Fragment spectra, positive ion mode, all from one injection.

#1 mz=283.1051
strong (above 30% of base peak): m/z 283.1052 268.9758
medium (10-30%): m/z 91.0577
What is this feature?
Composition C14H16N2NaO3+; not identified further. Another ion of the same compound would help confirm this. Observed at 86 s.

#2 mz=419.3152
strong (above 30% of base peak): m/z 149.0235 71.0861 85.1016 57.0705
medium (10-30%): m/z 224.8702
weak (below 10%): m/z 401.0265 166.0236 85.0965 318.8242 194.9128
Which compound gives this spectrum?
Fragment formulas: 149.0235 C8H5O3+, 85.1016 C6H13+, 71.0861 C5H11+, 57.0705 C4H9+. Ion C26H43O4+, likely [M+H]+ of C26H42O4; structure open. Likely class: Benzene and substituted derivatives. Confidence 0.97. Observed at 86 s.
Structure candidates for C26H42O4 [M+H]+, most likely first: 30% Diisononyl phthalate, CC(C)CCCCCCOC(=O)c1ccccc1C(=O)OCCCCCCC(C)C; 5% Bis(3,5,5-trimethylhexyl) phthalate, CC(CCOC(=O)c1ccccc1C(=O)OCCC(C)CC(C)(C)C)CC(C)(C)C; 3% bis(2,4-dimethylheptyl) benzene-1,2-dicarboxylate, CCCC(C)CC(C)COC(=O)c1ccccc1C(=O)OCC(C)CC(C)CCC; 62% none of these

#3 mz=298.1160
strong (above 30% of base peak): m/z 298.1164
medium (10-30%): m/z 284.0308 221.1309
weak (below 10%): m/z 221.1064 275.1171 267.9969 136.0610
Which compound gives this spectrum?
Composition C14H17N3NaO3+; not identified further. Another ion of the same compound would help confirm this. Observed at 87 s.

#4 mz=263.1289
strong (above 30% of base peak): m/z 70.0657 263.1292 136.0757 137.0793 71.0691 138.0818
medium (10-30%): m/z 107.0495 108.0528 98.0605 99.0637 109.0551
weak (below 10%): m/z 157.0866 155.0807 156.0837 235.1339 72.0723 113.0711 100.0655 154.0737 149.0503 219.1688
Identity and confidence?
Small ions: 107.0495 C7H7O+, 98.0605 C5H8NO+. Observed at 87 s.

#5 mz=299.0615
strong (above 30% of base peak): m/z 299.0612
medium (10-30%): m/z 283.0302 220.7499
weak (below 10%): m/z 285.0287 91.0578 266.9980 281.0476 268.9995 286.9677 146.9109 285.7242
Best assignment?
Likely metal adduct ion. Confidence 0.52. Observed at 87 s.

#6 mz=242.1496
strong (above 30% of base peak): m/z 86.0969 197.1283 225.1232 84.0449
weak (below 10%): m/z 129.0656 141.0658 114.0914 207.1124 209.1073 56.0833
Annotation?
Losses from the precursor: NH3 to 225.1232, CH3NO to 197.1283. Peaks explained: 197.1283 C10H17N2O2+, 86.0969 C5H12N+. [M+H]+ of C11H19N3O3; a weak lead is CC(C)CC1NC(=O)C(CCC(N)=O)NC1=O or something close to it. Likely class: Carboxylic acids and derivatives. Confidence 0.63. Observed at 88 s.
Structure candidates for C11H19N3O3 [M+H]+, most likely first: 63% CC(C)CC1NC(=O)C(CCC(N)=O)NC1=O; 3% 3-(5-butan-2-yl-3,6-dioxopiperazin-2-yl)propanamide, CCC(C)C1NC(=O)C(CCC(N)=O)NC1=O (in silico); 34% none of these

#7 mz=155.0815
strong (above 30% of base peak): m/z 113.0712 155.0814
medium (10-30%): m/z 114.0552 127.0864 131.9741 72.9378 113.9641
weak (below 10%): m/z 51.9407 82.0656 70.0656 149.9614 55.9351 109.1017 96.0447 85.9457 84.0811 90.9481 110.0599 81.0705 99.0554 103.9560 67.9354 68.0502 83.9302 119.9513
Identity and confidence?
Losses from the precursor: CO to 127.0864, C2H2O to 113.0712. Fragments: 127.0864 C6H11N2O+, 114.0552 C5H8NO2+, 113.0712 C5H9N2O+, 82.0656 C5H8N+. Ion C7H11N2O2+, likely [M+H]+ of C7H10N2O2; structure open. Confidence 0.81. Observed at 88 s.

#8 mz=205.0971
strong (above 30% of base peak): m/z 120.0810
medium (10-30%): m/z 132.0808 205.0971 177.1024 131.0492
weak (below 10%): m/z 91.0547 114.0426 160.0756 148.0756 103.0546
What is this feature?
Losses from the precursor: CO to 177.1024. Main product ions: 177.1024 C10H13N2O+, 132.0808 C9H10N+, 120.0810 C8H10N+. [M+H]+ of C11H12N2O2; a weak lead is O=C1CNC(=O)C(Cc2ccccc2)N1 or something close to it. Likely class: Carboxylic acids and derivatives. Confidence 0.58. Observed at 88 s.
Structure candidates for C11H12N2O2 [M+H]+, most likely first: 58% O=C1CNC(=O)C(Cc2ccccc2)N1; 42% none of these

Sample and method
Organism or sample type: Bacillus subtilis
MS platform: Q Exactive HF
Preparation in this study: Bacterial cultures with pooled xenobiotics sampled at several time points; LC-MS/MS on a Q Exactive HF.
Method: Q Exactive HF
Time: time point 9
Title: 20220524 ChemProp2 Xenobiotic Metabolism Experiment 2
